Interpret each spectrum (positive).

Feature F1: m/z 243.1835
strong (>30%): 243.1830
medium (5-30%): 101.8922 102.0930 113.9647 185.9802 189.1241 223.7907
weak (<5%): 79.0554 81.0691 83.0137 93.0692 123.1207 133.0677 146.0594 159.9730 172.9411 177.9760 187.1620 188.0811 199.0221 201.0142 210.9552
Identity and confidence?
Small ions: 93.0692 C7H9+, 81.0691 C6H9+. Retention 1.6 min.

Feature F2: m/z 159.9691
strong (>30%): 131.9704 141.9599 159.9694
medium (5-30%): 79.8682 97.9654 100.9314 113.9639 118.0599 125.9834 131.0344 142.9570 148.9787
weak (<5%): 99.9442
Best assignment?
Reads as inorganic or metal-containing ion. Retention 0.9 min.

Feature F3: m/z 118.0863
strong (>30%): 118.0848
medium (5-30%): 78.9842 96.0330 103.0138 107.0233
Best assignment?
The ion is C5H12NO2+. Retention 1.6 min.

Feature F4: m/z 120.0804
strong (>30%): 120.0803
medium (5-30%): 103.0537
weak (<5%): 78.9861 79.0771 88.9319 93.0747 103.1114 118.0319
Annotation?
Tentative composition C8H10N+. Retention 1.1 min.

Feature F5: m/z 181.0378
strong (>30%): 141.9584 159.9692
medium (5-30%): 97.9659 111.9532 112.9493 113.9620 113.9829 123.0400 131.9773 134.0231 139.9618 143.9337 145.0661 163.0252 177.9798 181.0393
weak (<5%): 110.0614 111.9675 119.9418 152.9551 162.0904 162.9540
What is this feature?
Reads as inorganic or metal-containing ion. Retention 0.7 min.

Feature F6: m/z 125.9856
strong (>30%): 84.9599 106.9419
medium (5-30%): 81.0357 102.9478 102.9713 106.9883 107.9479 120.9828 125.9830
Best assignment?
Reads as inorganic or metal-containing ion. Retention 1.0 min.

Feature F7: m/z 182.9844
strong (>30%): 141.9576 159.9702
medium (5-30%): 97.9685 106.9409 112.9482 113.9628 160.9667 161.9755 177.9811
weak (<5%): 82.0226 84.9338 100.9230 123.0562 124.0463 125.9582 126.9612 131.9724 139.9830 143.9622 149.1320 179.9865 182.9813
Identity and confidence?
Reads as inorganic or metal-containing ion. Retention 1.0 min.

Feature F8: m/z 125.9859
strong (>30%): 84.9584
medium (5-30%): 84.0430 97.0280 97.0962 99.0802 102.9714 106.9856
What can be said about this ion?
Unknown. Retention 1.5 min.

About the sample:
Acquired on: maXis 4G
Run type: blank
Dataset: Nobel twin study blood plasma
Repository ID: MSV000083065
